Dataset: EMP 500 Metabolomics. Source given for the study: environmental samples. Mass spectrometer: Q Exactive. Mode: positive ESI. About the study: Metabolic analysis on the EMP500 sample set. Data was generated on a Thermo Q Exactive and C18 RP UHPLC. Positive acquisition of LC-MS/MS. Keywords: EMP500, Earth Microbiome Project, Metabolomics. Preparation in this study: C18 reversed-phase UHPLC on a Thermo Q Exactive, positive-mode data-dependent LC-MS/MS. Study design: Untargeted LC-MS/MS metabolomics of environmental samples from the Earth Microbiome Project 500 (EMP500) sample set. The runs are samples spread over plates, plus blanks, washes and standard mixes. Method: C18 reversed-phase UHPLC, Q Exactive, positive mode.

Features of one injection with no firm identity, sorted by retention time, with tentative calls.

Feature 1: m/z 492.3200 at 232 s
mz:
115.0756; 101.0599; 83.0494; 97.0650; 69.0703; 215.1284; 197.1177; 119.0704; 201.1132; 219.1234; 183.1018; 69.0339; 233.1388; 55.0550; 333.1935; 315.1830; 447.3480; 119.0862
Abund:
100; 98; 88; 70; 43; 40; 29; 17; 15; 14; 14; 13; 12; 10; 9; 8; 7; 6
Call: By mass alone: 119.0862 C9H11+, 119.0704 C5H11O3+, 115.0756 C6H11O2+, 101.0599 C5H9O2+, 97.0650 C6H9O+, 83.0494 C5H7O+, 69.0703 C5H9+, 69.0339 C4H5O+, 55.0550 C4H7+. No formula scored well. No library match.

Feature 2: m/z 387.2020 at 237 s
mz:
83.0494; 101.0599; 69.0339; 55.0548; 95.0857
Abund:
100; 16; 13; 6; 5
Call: Formula candidates: C19H31O8+ (score 0.82, explains 93%); C20H27N4O4+ (score 0.09, explains 93%). Assuming C19H31O8+: main product ions: 101.0599 C5H9O2+, 95.0857 C7H11+, 83.0494 C5H7O+, 69.0339 C4H5O+, 55.0548 C4H7+. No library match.

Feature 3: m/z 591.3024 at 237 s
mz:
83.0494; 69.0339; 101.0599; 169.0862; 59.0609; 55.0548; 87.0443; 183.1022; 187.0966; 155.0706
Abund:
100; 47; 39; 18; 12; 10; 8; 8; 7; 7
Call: By mass alone: 155.0706 C8H11O3+, 101.0599 C5H9O2+, 87.0443 C4H7O2+, 83.0494 C5H7O+, 69.0339 C4H5O+, 59.0609 C2H7N2+, 55.0548 C4H7+. No formula scored well. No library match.

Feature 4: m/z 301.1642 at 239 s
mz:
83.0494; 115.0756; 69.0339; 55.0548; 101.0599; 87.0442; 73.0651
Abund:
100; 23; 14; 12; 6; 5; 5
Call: Tentative composition C15H25O6+.
Peak formulas, by exact mass: 55.0548 = C4H7+; 69.0339 = C4H5O+; 73.0651 = C4H9O+; 83.0494 = C5H7O+; 87.0442 = C4H7O2+; 101.0599 = C5H9O2+; 115.0756 = C6H11O2+
Chance of each structure for C15H24O6 [M+H]+: 4,8,12-triethyl-1,5,9-trioxacyclododecane-2,6,10-trione, CCC1CC(=O)OC(CC)CC(=O)OC(CC)CC(=O)O1, p=0.09; 1,7,13-trioxacyclooctadecane-2,8,14-trione, O=C1CCCCOC(=O)CCCCOC(=O)CCCCO1, p=0.04; not listed, p=0.87

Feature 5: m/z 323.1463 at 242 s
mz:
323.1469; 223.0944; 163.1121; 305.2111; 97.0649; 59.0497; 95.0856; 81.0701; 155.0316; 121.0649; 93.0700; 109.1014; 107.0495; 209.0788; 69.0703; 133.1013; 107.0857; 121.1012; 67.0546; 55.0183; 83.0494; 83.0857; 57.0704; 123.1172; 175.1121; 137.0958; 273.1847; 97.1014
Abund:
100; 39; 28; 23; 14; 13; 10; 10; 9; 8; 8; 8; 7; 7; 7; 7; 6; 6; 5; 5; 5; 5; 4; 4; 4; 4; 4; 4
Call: Tentative composition C15H24NaO6+.
Peak formulas, by exact mass: 55.0183 = C3H3O+; 57.0704 = C4H9+; 59.0497 = C3H7O+; 67.0546 = C5H7+; 69.0703 = C5H9+; 81.0701 = C6H9+; 83.0494 = C5H7O+; 83.0857 = C6H11+; 93.0700 = C7H9+; 95.0856 = C7H11+; 97.0649 = C6H9O+; 97.1014 = C7H13+; 107.0495 = C7H7O+; 107.0857 = C8H11+; 109.1014 = C8H13+; 121.0649 = C8H9O+; 121.1012 = C9H13+; 123.1172 = C9H15+; 133.1013 = C10H13+; 137.0958 = C9H13O+; 155.0316 = C5H8NaO4+; 163.1121 = C11H15O+; 175.1121 = C12H15O+; 209.0788 = C9H14NaO4+; 223.0944 = C10H16NaO4+; 323.1469 = precursor

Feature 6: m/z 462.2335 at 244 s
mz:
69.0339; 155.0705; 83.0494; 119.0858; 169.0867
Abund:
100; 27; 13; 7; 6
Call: Formula candidates: C21H36NO10+ (score 0.88, explains 88%). Top candidate: [M+NH4]+ of C21H32O10. Assuming C21H36NO10+: fragment formulas: 169.0867 C9H13O3+, 155.0705 C8H11O3+, 119.0858 C9H11+, 83.0494 C5H7O+, 69.0339 C4H5O+. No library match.

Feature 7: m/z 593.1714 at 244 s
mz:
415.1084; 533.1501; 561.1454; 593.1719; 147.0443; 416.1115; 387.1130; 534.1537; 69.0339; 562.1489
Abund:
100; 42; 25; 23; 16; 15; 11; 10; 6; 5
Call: Tentative composition C37H25N2O6+.
Peak formulas, by exact mass: 69.0339 = C4H5O+; 147.0443 = C9H7O2+; 387.1130 = C26H15N2O2+; 415.1084 = C27H15N2O3+; 533.1501 = C35H21N2O4+ loss of C2H4O2; 561.1454 = C36H21N2O5+ loss of CH4O; 593.1719 = precursor

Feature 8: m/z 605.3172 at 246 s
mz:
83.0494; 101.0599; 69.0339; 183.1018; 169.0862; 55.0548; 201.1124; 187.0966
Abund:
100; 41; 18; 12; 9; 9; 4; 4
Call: Formula candidates: C29H49O13+ (score 0.72, explains 97%). Top candidate: [M+H]+ of C29H48O13. Assuming C29H49O13+: fragment formulas: 201.1124 C10H17O4+, 187.0966 C9H15O4+, 183.1018 C10H15O3+, 169.0862 C9H13O3+, 101.0599 C5H9O2+, 83.0494 C5H7O+, 69.0339 C4H5O+, 55.0548 C4H7+. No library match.

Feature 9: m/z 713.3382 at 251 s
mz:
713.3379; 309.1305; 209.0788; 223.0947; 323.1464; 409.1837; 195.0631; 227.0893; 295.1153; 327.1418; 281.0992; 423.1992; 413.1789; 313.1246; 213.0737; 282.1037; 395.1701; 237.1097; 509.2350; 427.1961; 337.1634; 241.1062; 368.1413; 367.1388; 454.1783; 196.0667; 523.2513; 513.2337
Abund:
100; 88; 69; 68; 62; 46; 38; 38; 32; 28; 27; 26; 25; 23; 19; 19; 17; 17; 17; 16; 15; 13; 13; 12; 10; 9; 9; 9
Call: C33H54NaO15+; most likely C33H54O15 as [M+Na]+. No structure assigned. This ion alone may not settle the call.
Peak formulas, by exact mass: 195.0631 = C8H12NaO4+; 209.0788 = C9H14NaO4+; 213.0737 = C8H14NaO5+; 223.0947 = C10H16NaO4+; 227.0893 = C9H16NaO5+; 237.1097 = C11H18NaO4+; 281.0992 = C12H18NaO6+; 282.1037 = C21H14O+•; 295.1153 = C13H20NaO6+; 309.1305 = C14H22NaO6+; 323.1464 = C15H24NaO6+; 327.1418 = C14H24NaO7+; 368.1413 = C25H20O3+•; 409.1837 = C19H30NaO8+; 423.1992 = C20H32NaO8+; 509.2350 = C24H38NaO10+; 523.2513 = C25H40NaO10+; 713.3379 = precursor

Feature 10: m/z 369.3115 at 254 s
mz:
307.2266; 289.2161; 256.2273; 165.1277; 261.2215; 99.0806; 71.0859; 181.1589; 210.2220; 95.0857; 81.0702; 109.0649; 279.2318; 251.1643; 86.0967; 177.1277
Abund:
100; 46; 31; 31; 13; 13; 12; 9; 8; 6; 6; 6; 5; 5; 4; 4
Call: By mass alone: 95.0857 C7H11+, 81.0702 C6H9+, 71.0859 C5H11+. Formula candidates: C21H41N2O3+ (score 0.13, explains 69%). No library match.

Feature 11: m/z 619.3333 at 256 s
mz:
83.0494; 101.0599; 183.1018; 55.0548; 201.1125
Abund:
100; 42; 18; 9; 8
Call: Tentative composition C30H51O13+.
Peak formulas, by exact mass: 55.0548 = C4H7+; 83.0494 = C5H7O+; 101.0599 = C5H9O2+; 183.1018 = C10H15O3+; 201.1125 = C10H17O4+

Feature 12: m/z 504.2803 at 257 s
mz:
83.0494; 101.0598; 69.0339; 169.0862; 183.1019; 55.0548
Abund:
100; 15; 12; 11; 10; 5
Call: C24H42NO10+; most likely C24H38O10 as [M+NH4]+. No structure assigned.
Peak formulas, by exact mass: 55.0548 = C4H7+; 69.0339 = C4H5O+; 83.0494 = C5H7O+; 101.0598 = C5H9O2+; 169.0862 = C9H13O3+; 183.1019 = C10H15O3+

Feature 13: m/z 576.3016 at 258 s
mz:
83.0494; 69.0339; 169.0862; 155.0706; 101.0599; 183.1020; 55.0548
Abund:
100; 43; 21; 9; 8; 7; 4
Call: Tentative composition C27H46NO12+.
Peak formulas, by exact mass: 55.0548 = C4H7+; 69.0339 = C4H5O+; 83.0494 = C5H7O+; 101.0599 = C5H9O2+; 155.0706 = C8H11O3+; 169.0862 = C9H13O3+; 183.1020 = C10H15O3+

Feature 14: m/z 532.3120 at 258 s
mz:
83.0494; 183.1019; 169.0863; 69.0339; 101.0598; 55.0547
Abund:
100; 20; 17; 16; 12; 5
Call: C26H46NO10+; most likely C26H42O10 as [M+NH4]+. No structure assigned.
Peak formulas, by exact mass: 55.0547 = C4H7+; 69.0339 = C4H5O+; 83.0494 = C5H7O+; 101.0598 = C5H9O2+; 169.0863 = C9H13O3+; 183.1019 = C10H15O3+

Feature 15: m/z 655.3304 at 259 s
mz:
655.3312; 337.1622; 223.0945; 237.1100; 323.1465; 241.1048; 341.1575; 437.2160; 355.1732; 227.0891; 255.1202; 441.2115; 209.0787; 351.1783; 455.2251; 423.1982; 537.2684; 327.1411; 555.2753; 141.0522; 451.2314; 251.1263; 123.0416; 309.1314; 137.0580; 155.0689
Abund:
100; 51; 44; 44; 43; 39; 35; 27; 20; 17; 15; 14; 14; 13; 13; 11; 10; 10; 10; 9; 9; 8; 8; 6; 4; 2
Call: [M+Na]+ of C31H52O13; best candidate, uncertain: COC(=O)C(OC(=O)C(OC(=O)C(OC(=O)C(OC(=O)C(OC(=O)C(O)C(C)C)C(C)C)C(C)C)C(C)C)C(C)C)C(C)C.
Peak formulas, by exact mass: 123.0416 = C5H8NaO2+; 137.0580 = C6H10NaO2+; 141.0522 = C5H10NaO3+; 155.0689 = C6H12NaO3+; 209.0787 = C9H14NaO4+; 223.0945 = C10H16NaO4+; 227.0891 = C9H16NaO5+; 237.1100 = C11H18NaO4+; 241.1048 = C10H18NaO5+; 251.1263 = C12H20NaO4+; 255.1202 = C11H20NaO5+; 309.1314 = C14H22NaO6+; 323.1465 = C15H24NaO6+; 327.1411 = C14H24NaO7+; 337.1622 = C16H26NaO6+; 341.1575 = C15H26NaO7+; 351.1783 = C17H28NaO6+; 355.1732 = C16H28NaO7+; 423.1982 = C20H32NaO8+; 455.2251 = C21H36NaO9+; 555.2753 = C26H44NaO11+; 655.3312 = precursor
Chance of each structure for C31H52O13 [M+Na]+: COC(=O)C(OC(=O)C(OC(=O)C(OC(=O)C(OC(=O)C(OC(=O)C(O)C(C)C)C(C)C)C(C)C)C(C)C)C(C)C)C(C)C, p=0.61; not listed, p=0.39

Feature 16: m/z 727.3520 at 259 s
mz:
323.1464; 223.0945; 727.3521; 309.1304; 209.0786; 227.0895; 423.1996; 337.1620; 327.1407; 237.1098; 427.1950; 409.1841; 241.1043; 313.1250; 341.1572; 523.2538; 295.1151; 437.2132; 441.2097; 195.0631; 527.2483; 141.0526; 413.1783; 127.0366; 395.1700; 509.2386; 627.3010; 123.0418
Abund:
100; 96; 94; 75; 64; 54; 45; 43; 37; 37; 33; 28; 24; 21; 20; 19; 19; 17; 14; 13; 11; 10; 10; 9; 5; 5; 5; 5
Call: C34H56NaO15+; most likely C34H56O15 as [M+Na]+. No structure assigned. A better scan would help confirm this.
Peak formulas, by exact mass: 123.0418 = C5H8NaO2+; 127.0366 = C4H8NaO3+; 141.0526 = C5H10NaO3+; 195.0631 = C8H12NaO4+; 209.0786 = C9H14NaO4+; 223.0945 = C10H16NaO4+; 227.0895 = C9H16NaO5+; 237.1098 = C11H18NaO4+; 241.1043 = C10H18NaO5+; 295.1151 = C13H20NaO6+; 309.1304 = C14H22NaO6+; 313.1250 = C13H22NaO7+; 323.1464 = C15H24NaO6+; 327.1407 = C14H24NaO7+; 337.1620 = C16H26NaO6+; 341.1572 = C15H26NaO7+; 413.1783 = C18H30NaO9+; 437.2132 = C21H34NaO8+; 441.2097 = C20H34NaO9+; 727.3521 = precursor

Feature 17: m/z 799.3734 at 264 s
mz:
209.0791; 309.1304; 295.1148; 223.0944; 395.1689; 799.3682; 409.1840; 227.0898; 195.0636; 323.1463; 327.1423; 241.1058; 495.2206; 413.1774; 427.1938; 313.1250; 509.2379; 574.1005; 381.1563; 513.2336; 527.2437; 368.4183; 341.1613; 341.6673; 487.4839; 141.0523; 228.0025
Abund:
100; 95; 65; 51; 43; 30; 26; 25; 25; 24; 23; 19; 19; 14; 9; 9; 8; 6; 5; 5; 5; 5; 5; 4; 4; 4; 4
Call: C37H60NaO17+; most likely C37H60O17 as [M+Na]+. No structure assigned. Likely class: Carboxylic acids and derivatives. This ion alone may not settle the call.
Peak formulas, by exact mass: 141.0523 = C5H10NaO3+; 195.0636 = C8H12NaO4+; 209.0791 = C9H14NaO4+; 223.0944 = C10H16NaO4+; 227.0898 = C9H16NaO5+; 241.1058 = C10H18NaO5+; 295.1148 = C13H20NaO6+; 309.1304 = C14H22NaO6+; 313.1250 = C13H22NaO7+; 323.1463 = C15H24NaO6+; 327.1423 = C14H24NaO7+; 341.1613 = C17H25O7+; 381.1563 = C19H25O8+; 427.1938 = C19H32NaO9+; 799.3682 = precursor

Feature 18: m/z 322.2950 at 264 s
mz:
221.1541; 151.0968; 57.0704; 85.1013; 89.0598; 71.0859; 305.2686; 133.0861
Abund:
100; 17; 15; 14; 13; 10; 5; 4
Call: Composition C17H40NO4+; not identified further. Much of the strong signal is not assigned to this ion.

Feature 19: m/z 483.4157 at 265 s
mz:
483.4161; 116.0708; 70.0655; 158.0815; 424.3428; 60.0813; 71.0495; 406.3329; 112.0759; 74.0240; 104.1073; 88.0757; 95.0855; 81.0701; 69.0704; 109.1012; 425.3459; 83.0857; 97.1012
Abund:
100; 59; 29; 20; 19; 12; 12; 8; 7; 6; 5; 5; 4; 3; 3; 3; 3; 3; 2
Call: Losses from the precursor: C3H9N to 424.3428. Formula candidates: C28H55N2O4+ (score 0.76, explains 95%). Top candidate: [M+H]+ of C28H54N2O4. Assuming C28H55N2O4+: fragment formulas: 424.3428 C25H46NO4+, 406.3329 C25H44NO3+, 158.0815 C7H12NO3+, 116.0708 C5H10NO2+, 112.0759 C6H10NO+, 109.1012 C8H13+, 104.1073 C5H14NO+, 97.1012 C7H13+, 95.0855 C7H11+, 88.0757 C4H10NO+, 83.0857 C6H11+, 81.0701 C6H9+, 74.0240 C2H4NO2+, 71.0495 C4H7O+, 70.0655 C4H8N+, 69.0704 C5H9+, 60.0813 C3H10N+. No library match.
